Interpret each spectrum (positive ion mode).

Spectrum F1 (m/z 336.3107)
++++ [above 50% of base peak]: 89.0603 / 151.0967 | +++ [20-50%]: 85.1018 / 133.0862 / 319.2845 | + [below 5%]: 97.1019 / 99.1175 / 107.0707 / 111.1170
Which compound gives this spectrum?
[M+NH4]+ of C18H38O4; probably Triethylene Glycol Monododecyl Ether, CCCCCCCCCCCCOCCOCCOCCO or a near isomer. Estimated probability 0.72. Observed at 10.7 min.
Possible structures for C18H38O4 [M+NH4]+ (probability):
  Triethylene Glycol Monododecyl Ether, CCCCCCCCCCCCOCCOCCOCCO 72%
  2-[2-[2-(10-methylundecoxy)ethoxy]ethoxy]ethanol, CC(C)CCCCCCCCCOCCOCCOCCO 6%
  2-[2-[2-(3-methylundecoxy)ethoxy]ethoxy]ethanol, CCCCCCCCC(C)CCOCCOCCOCCO 5%
  2-[2-[2-(9-methylundecoxy)ethoxy]ethoxy]ethanol, CCC(C)CCCCCCCCOCCOCCOCCO 4%
  2-[2-[2-(5-methylundecoxy)ethoxy]ethoxy]ethanol, CCCCCCC(C)CCCCOCCOCCOCCO 3%
  other 10%
Fragment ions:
  85.1018 C6H13+
  107.0707 C4H11O3+
  151.0967 C6H15O4+ loss of C12H27N
  319.2845 C18H39O4+ loss of NH3

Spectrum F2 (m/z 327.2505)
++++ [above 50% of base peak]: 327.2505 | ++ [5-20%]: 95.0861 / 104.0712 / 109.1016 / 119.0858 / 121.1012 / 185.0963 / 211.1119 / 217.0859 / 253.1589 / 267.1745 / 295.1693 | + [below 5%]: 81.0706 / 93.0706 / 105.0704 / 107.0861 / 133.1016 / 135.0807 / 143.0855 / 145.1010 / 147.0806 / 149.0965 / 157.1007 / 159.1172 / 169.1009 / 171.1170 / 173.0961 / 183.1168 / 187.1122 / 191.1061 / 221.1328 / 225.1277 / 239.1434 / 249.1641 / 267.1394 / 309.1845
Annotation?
Composition C17H36NaO4+; not identified further. Another ion of the same compound would help confirm this. Observed at 10.6 min.

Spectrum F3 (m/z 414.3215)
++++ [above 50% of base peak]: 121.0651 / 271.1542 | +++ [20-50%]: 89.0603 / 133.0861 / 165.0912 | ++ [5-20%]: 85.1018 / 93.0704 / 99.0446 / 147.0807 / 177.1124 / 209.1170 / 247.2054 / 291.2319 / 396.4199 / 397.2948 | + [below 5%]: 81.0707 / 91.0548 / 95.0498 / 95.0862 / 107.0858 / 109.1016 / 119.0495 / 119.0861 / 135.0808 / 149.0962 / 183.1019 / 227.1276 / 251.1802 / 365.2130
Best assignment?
Ion C23H44NO5+, likely [M+NH4]+ of C23H40O5; structure open. Estimated probability 0.99. Observed at 10.7 min.
Possible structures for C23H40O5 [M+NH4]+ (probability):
  CCCCCCC(C)(C)c1ccc(OCCOCCOCCOCCO)cc1 30%
  other 70%
Fragment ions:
  85.1018 C6H13+
  91.0548 C7H7+
  93.0704 C7H9+
  95.0498 C6H7O+
  99.0446 C5H7O2+
  121.0651 C8H9O+
  147.0807 C10H11O+
  165.0912 C10H13O2+
  183.1019 C10H15O3+
  271.1542 C14H23O5+ loss of C9H21N

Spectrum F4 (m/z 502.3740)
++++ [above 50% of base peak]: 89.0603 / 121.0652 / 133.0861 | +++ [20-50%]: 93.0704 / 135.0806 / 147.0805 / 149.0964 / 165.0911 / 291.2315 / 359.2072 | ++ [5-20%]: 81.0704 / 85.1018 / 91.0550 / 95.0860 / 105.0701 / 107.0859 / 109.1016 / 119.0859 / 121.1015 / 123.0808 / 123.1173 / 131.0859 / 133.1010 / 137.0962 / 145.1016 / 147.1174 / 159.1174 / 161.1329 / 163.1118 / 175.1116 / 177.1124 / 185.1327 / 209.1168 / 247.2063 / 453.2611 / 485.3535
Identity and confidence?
[M+NH4]+ of C27H48O7; a weak lead is CCCCCCCCCc1ccc(OCCOCCOCCOCCOCCOCCO)cc1 or something close to it. Estimated probability 0.51. Observed at 10.7 min.
Fragment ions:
  81.0704 C6H9+
  85.1018 C6H13+
  91.0550 C7H7+
  93.0704 C7H9+
  95.0860 C7H11+
  105.0701 C8H9+
  107.0859 C8H11+
  109.1016 C8H13+
  119.0859 C9H11+
  121.0652 C8H9O+
  121.1015 C9H13+
  123.0808 C8H11O+
  123.1173 C9H15+
  131.0859 C10H11+
  133.1010 C10H13+
  135.0806 C9H11O+
  137.0962 C9H13O+
  145.1016 C11H13+
  147.0805 C10H11O+
  147.1174 C11H15+
  149.0964 C10H13O+
  159.1174 C12H15+
  161.1329 C12H17+
  163.1118 C11H15O+
  165.0911 C10H13O2+
  175.1116 C12H15O+
  185.1327 C14H17+
  247.2063 C17H27O+
  359.2072 C18H31O7+ loss of C9H21N

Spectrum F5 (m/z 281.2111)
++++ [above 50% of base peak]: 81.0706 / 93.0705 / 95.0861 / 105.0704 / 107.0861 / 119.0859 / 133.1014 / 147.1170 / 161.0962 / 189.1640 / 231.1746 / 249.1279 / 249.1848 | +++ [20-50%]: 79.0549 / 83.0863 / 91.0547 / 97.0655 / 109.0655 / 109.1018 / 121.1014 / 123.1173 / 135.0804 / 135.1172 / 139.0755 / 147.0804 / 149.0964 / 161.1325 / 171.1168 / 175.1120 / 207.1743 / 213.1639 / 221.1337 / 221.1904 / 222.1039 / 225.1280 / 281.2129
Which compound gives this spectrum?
Composition C17H29O3+; not identified further. Estimated probability 0.99. Observed at 10.7 min.
Fragment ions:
  79.0549 C6H7+
  81.0706 C6H9+
  83.0863 C6H11+ loss of C11H18O3
  91.0547 C7H7+ loss of C10H22O3
  93.0705 C7H9+ loss of C10H20O3
  95.0861 C7H11+ loss of C10H18O3
  97.0655 C6H9O+ loss of C11H20O2
  105.0704 C8H9+ loss of C9H20O3
  107.0861 C8H11+ loss of C9H18O3
  109.0655 C7H9O+ loss of C10H20O2
  109.1018 C8H13+ loss of C9H16O3
  119.0859 C9H11+ loss of C8H18O3
  121.1014 C9H13+ loss of C8H16O3
  123.1173 C9H15+ loss of C8H14O3
  133.1014 C10H13+ loss of C7H16O3
  135.0804 C9H11O+ loss of C8H18O2
  135.1172 C10H15+ loss of C7H14O3
  139.0755 C8H11O2+ loss of C9H18O
  147.0804 C10H11O+ loss of C7H18O2
  147.1170 C11H15+ loss of C6H14O3
  149.0964 C10H13O+ loss of C7H16O2
  161.1325 C12H17+ loss of C5H12O3
  189.1640 C14H21+ loss of C3H8O3
  207.1743 C14H23O+ loss of C3H6O2
  213.1639 C16H21+ loss of CH8O3
  221.1904 C15H25O+ loss of C2H4O2
  231.1746 C16H23O+ loss of CH6O2
  281.2129 precursor

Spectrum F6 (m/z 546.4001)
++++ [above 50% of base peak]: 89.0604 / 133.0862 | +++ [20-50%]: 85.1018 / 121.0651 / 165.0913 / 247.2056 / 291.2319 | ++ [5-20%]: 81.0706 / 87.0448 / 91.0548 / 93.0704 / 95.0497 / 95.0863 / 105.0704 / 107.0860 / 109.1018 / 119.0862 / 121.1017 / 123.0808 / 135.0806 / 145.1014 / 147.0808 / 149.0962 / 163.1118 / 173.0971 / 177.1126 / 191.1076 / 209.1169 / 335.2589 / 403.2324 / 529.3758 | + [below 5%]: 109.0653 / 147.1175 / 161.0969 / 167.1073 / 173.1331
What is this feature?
[M+NH4]+ of C29H52O8; a weak lead is CCCCCCCCCc1ccc(OCCOCCOCCOCCOCCOCCOCCO)cc1 or something close to it. Estimated probability 0.52. Observed at 10.7 min.
Possible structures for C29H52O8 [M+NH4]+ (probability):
  CCCCCCCCCc1ccc(OCCOCCOCCOCCOCCOCCOCCO)cc1 21%
  CCCCCCC(C)(C)c1ccc(OCCOCCOCCOCCOCCOCCOCCO)cc1 18%
  other 61%
Fragment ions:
  81.0706 C6H9+
  85.1018 C6H13+
  87.0448 C4H7O2+
  91.0548 C7H7+
  93.0704 C7H9+
  95.0497 C6H7O+
  95.0863 C7H11+
  105.0704 C8H9+
  107.0860 C8H11+
  109.0653 C7H9O+
  109.1018 C8H13+
  119.0862 C9H11+
  121.0651 C8H9O+
  121.1017 C9H13+
  123.0808 C8H11O+
  135.0806 C9H11O+
  145.1014 C11H13+
  147.0808 C10H11O+
  147.1175 C11H15+
  149.0962 C10H13O+
  161.0969 C11H13O+
  163.1118 C11H15O+
  165.0913 C10H13O2+
  167.1073 C10H15O2+
  173.1331 C13H17+
  191.1076 C12H15O2+
  529.3758 C29H53O8+ loss of NH3

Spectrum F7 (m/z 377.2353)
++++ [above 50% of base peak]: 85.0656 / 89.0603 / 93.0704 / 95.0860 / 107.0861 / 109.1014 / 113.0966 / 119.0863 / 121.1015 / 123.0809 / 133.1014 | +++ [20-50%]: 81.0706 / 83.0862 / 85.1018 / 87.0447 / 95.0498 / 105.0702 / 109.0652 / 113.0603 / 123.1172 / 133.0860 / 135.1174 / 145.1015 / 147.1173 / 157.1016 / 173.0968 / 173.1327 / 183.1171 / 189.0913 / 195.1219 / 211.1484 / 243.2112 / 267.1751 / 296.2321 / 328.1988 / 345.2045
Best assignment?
Ion C19H37O5S+, likely [M+H]+ of C19H36O5S; structure open. A better scan would help confirm this. Estimated probability 0.86. Observed at 10.8 min.
Fragment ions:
  81.0706 C6H9+
  83.0862 C6H11+
  85.0656 C5H9O+
  85.1018 C6H13+
  87.0447 C4H7O2+
  93.0704 C7H9+
  95.0498 C6H7O+
  95.0860 C7H11+
  105.0702 C8H9+
  107.0861 C8H11+
  109.0652 C7H9O+
  109.1014 C8H13+
  113.0603 C6H9O2+
  113.0966 C7H13O+
  119.0863 C9H11+
  121.1015 C9H13+
  123.0809 C8H11O+
  123.1172 C9H15+
  133.1014 C10H13+
  135.1174 C10H15+
  145.1015 C11H13+
  147.1173 C11H15+
  157.1016 C12H13+
  173.1327 C13H17+
  183.1171 C14H15+ loss of C5H22O5S
  189.0913 C12H13O2+ loss of C7H24O3S
  195.1219 C12H19S+ loss of C7H18O5
  211.1484 C16H19+ loss of C3H18O5S
  243.2112 C18H27+ loss of CH10O5S

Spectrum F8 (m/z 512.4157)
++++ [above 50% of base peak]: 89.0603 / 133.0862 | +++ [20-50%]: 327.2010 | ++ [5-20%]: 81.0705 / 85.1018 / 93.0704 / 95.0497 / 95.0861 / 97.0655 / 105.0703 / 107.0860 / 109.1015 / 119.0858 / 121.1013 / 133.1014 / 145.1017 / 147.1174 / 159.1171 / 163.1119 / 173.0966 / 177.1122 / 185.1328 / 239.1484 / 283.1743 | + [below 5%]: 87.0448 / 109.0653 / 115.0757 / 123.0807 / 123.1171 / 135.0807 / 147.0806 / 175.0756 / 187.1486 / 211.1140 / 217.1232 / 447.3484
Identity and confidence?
Best ion formula, uncertain: C26H58NO8+. Estimated probability 0.57. Observed at 10.8 min.
Possible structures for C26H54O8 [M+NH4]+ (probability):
  Dodecylheptaglycol, CCCCCCCCCCCCOCCOCCOCCOCCOCCOCCOCCO 20%
  other 80%
Fragment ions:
  81.0705 C6H9+
  85.1018 C6H13+
  87.0448 C4H7O2+
  89.0603 C4H9O2+
  93.0704 C7H9+
  95.0497 C6H7O+
  95.0861 C7H11+
  97.0655 C6H9O+
  105.0703 C8H9+
  107.0860 C8H11+
  109.0653 C7H9O+
  109.1015 C8H13+
  115.0757 C6H11O2+
  119.0858 C9H11+
  121.1013 C9H13+
  123.0807 C8H11O+
  123.1171 C9H15+
  133.0862 C6H13O3+
  133.1014 C10H13+
  135.0807 C9H11O+
  145.1017 C11H13+
  147.0806 C10H11O+
  147.1174 C11H15+
  159.1171 C12H15+
  163.1119 C11H15O+
  175.0756 C11H11O2+
  177.1122 C8H17O4+
  185.1328 C14H17+
  187.1486 C14H19+
  217.1232 C14H17O2+

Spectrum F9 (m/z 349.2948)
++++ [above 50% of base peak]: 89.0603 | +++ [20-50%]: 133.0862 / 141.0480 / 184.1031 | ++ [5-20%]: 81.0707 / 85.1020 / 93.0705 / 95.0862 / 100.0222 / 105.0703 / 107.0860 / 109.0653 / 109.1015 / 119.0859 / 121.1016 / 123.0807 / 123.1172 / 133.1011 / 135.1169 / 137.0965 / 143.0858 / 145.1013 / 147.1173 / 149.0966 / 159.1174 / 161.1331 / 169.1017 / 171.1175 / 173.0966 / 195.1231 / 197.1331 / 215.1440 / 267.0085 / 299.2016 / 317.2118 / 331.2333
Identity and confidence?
Ion C19H41O5+, likely [M+H]+ of C19H40O5; structure open. A better scan would help confirm this. Estimated probability 0.92. Observed at 10.6 min.
Possible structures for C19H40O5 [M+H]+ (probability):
  2-[2-[2-(2-undecoxyethoxy)ethoxy]ethoxy]ethanol, CCCCCCCCCCCOCCOCCOCCOCCO 24%
  other 76%
Fragment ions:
  81.0707 C6H9+
  85.1020 C6H13+
  93.0705 C7H9+
  95.0862 C7H11+
  105.0703 C8H9+
  107.0860 C8H11+
  109.0653 C7H9O+
  109.1015 C8H13+
  119.0859 C9H11+
  121.1016 C9H13+
  123.0807 C8H11O+
  123.1172 C9H15+
  133.1011 C10H13+
  135.1169 C10H15+
  137.0965 C9H13O+
  145.1013 C11H13+
  147.1173 C11H15+
  149.0966 C10H13O+
  159.1174 C12H15+ loss of C7H26O5
  161.1331 C12H17+ loss of C7H24O5
  195.1231 C8H19O5+ loss of C11H22

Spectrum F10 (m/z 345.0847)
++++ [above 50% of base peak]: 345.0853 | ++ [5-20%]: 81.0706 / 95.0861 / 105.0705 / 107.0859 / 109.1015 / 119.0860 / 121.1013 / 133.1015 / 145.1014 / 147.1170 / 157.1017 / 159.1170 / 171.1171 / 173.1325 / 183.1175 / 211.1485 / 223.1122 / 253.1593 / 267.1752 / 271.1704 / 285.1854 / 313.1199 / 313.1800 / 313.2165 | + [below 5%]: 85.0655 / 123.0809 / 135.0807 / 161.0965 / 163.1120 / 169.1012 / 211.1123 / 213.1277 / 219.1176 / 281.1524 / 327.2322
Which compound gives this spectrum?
Fragments with one fitting formula: 135.0807 C9H11O+, 133.1015 C10H13+, 123.0809 C8H11O+, 121.1013 C9H13+, 119.0860 C9H11+, 109.1015 C8H13+, 107.0859 C8H11+, 105.0705 C8H9+, 95.0861 C7H11+, 85.0655 C5H9O+, 81.0706 C6H9+. Formula: undetermined. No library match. Observed at 10.7 min.

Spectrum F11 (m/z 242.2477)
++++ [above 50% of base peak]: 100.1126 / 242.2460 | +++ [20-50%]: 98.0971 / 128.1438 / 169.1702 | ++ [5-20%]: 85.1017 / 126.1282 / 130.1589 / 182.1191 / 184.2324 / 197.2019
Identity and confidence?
Ranked ion formulas (unconfirmed): C15H32NO+ 0.63. Top candidate: [M+H]+ of C15H31NO. Assuming C15H32NO+: fragment formulas: 130.1589 C8H20N+, 128.1438 C8H18N+, 126.1282 C8H16N+, 100.1126 C6H14N+, 98.0971 C6H12N+, 85.1017 C6H13+. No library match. Observed at 10.8 min.

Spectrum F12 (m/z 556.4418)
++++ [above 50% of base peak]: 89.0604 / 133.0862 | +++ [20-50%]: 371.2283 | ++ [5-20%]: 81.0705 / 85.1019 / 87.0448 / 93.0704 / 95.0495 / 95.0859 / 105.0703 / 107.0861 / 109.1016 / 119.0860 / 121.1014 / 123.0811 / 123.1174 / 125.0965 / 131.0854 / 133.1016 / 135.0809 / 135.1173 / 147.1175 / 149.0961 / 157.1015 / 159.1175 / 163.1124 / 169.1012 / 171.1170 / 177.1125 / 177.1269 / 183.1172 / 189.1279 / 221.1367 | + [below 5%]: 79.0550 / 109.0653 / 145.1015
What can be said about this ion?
Ion C28H62NO9+, likely [M+NH4]+ of C28H58O9; structure open. A better scan would help confirm this. Estimated probability 0.83. Observed at 10.8 min.
Possible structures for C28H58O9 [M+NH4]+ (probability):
  Octaethylene glycol monododecyl ether, CCCCCCCCCCCCOCCOCCOCCOCCOCCOCCOCCOCCO 39%
  other 61%
Fragment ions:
  79.0550 C6H7+
  81.0705 C6H9+
  85.1019 C6H13+
  87.0448 C4H7O2+
  89.0604 C4H9O2+
  93.0704 C7H9+
  95.0495 C6H7O+
  95.0859 C7H11+
  105.0703 C8H9+
  107.0861 C8H11+
  109.0653 C7H9O+
  109.1016 C8H13+
  119.0860 C9H11+
  121.1014 C9H13+
  123.0811 C8H11O+
  123.1174 C9H15+
  125.0965 C8H13O+
  131.0854 C10H11+
  133.0862 C6H13O3+
  133.1016 C10H13+
  135.0809 C9H11O+
  135.1173 C10H15+
  145.1015 C11H13+
  147.1175 C11H15+
  149.0961 C10H13O+
  157.1015 C12H13+
  159.1175 C12H15+
  163.1124 C11H15O+
  169.1012 C13H13+
  171.1170 C13H15+
  177.1125 C8H17O4+
  183.1172 C14H15+
  189.1279 C13H17O+
  371.2283 C16H35O9+ loss of C12H27N

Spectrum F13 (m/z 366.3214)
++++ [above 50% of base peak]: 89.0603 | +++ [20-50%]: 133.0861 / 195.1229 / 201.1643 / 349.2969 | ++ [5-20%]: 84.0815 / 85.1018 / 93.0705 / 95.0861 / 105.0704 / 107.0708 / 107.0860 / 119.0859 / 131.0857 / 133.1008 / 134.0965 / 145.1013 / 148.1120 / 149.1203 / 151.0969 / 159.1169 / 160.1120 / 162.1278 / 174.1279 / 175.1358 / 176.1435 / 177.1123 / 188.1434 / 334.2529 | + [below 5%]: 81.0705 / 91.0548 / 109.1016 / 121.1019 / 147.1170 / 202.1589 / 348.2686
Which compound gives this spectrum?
[M+NH4]+ of C19H40O5; a weak lead is 2-[2-[2-(2-undecoxyethoxy)ethoxy]ethoxy]ethanol, CCCCCCCCCCCOCCOCCOCCOCCO or something close to it. Estimated probability 0.51. Observed at 10.6 min.
Possible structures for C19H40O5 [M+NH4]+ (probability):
  2-[2-[2-(2-undecoxyethoxy)ethoxy]ethoxy]ethanol, CCCCCCCCCCCOCCOCCOCCOCCO 27%
  other 73%
Fragment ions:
  81.0705 C6H9+
  85.1018 C6H13+
  91.0548 C7H7+
  93.0705 C7H9+
  95.0861 C7H11+
  105.0704 C8H9+
  107.0708 C4H11O3+
  107.0860 C8H11+
  119.0859 C9H11+
  131.0857 C10H11+
  133.1008 C10H13+
  145.1013 C11H13+
  147.1170 C11H15+
  151.0969 C6H15O4+
  159.1169 C12H15+
  162.1278 C11H16N+
  176.1435 C12H18N+ loss of C7H26O5
  195.1229 C8H19O5+ loss of C11H25N
  201.1643 C15H21+ loss of C4H23NO5
  349.2969 C19H41O5+ loss of NH3

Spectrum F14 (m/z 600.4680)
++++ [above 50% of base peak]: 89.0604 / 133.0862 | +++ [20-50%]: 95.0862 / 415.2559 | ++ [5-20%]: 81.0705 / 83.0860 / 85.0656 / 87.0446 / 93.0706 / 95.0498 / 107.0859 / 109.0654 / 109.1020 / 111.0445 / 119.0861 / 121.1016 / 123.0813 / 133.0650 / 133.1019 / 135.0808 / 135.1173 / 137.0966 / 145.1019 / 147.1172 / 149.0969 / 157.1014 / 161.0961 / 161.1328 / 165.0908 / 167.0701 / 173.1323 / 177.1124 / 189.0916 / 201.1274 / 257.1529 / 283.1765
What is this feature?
[M+NH4]+ of C30H62O10; a weak lead is Polidocanol, CCCCCCCCCCCCOCCOCCOCCOCCOCCOCCOCCOCCOCCO or something close to it. Estimated probability 0.61. Observed at 10.8 min.
Possible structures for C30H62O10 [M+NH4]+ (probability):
  Polidocanol, CCCCCCCCCCCCOCCOCCOCCOCCOCCOCCOCCOCCOCCO 61%
  other 39%
Fragment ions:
  81.0705 C6H9+
  83.0860 C6H11+
  85.0656 C5H9O+
  87.0446 C4H7O2+
  89.0604 C4H9O2+
  93.0706 C7H9+
  95.0498 C6H7O+
  95.0862 C7H11+
  107.0859 C8H11+
  109.0654 C7H9O+
  109.1020 C8H13+
  111.0445 C6H7O2+
  119.0861 C9H11+
  121.1016 C9H13+
  123.0813 C8H11O+
  133.0650 C9H9O+
  133.0862 C6H13O3+
  133.1019 C10H13+
  135.0808 C9H11O+
  135.1173 C10H15+
  137.0966 C9H13O+
  145.1019 C11H13+
  147.1172 C11H15+
  149.0969 C10H13O+
  157.1014 C12H13+
  161.0961 C11H13O+
  161.1328 C12H17+
  165.0908 C10H13O2+
  167.0701 C9H11O3+
  173.1323 C13H17+
  177.1124 C8H17O4+
  189.0916 C12H13O2+
  201.1274 C14H17O+
  283.1765 C12H27O7+
  415.2559 C18H39O10+ loss of C12H27N

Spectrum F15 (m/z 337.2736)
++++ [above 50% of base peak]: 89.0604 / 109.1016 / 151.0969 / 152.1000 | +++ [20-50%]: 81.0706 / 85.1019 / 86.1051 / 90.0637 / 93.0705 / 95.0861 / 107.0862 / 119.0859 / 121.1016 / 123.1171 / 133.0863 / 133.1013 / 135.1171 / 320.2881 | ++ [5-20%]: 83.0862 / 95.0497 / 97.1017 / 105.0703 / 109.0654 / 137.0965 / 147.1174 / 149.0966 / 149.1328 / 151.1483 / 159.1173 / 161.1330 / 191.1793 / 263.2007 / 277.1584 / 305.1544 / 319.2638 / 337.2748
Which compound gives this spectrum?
Composition C21H37O3+; not identified further. Estimated probability 0.99. Observed at 10.7 min.
Fragment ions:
  81.0706 C6H9+
  83.0862 C6H11+
  85.1019 C6H13+
  93.0705 C7H9+
  95.0497 C6H7O+
  95.0861 C7H11+
  97.1017 C7H13+
  105.0703 C8H9+
  107.0862 C8H11+
  109.0654 C7H9O+
  109.1016 C8H13+
  119.0859 C9H11+
  121.1016 C9H13+
  123.1171 C9H15+
  133.1013 C10H13+
  135.1171 C10H15+
  137.0965 C9H13O+
  147.1174 C11H15+ loss of C10H22O3
  149.0966 C10H13O+ loss of C11H24O2
  149.1328 C11H17+ loss of C10H20O3
  151.1483 C11H19+ loss of C10H18O3
  159.1173 C12H15+ loss of C9H22O3
  161.1330 C12H17+ loss of C9H20O3
  191.1793 C14H23+ loss of C7H14O3
  263.2007 C17H27O2+ loss of C4H10O
  319.2638 C21H35O2+ loss of H2O
  337.2748 precursor

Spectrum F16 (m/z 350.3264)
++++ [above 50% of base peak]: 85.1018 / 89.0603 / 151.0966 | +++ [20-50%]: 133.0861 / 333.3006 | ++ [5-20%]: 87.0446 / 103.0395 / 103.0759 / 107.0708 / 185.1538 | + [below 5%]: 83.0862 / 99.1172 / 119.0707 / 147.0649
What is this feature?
[M+NH4]+ of C19H40O4; a weak lead is 2-[2-(2-tridecoxyethoxy)ethoxy]ethanol, CCCCCCCCCCCCCOCCOCCOCCO or something close to it. Estimated probability 0.56. Observed at 10.8 min.
Possible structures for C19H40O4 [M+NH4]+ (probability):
  2-[2-(2-tridecoxyethoxy)ethoxy]ethanol, CCCCCCCCCCCCCOCCOCCOCCO 56%
  other 44%
Fragment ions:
  85.1018 C6H13+
  87.0446 C4H7O2+
  103.0395 C4H7O3+
  103.0759 C5H11O2+
  107.0708 C4H11O3+
  119.0707 C5H11O3+
  151.0966 C6H15O4+ loss of C13H29N
  185.1538 C11H21O2+ loss of C8H23NO2
  333.3006 C19H41O4+ loss of NH3

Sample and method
Source given for the study: environmental samples
Acquired on: Q Exactive
Preparation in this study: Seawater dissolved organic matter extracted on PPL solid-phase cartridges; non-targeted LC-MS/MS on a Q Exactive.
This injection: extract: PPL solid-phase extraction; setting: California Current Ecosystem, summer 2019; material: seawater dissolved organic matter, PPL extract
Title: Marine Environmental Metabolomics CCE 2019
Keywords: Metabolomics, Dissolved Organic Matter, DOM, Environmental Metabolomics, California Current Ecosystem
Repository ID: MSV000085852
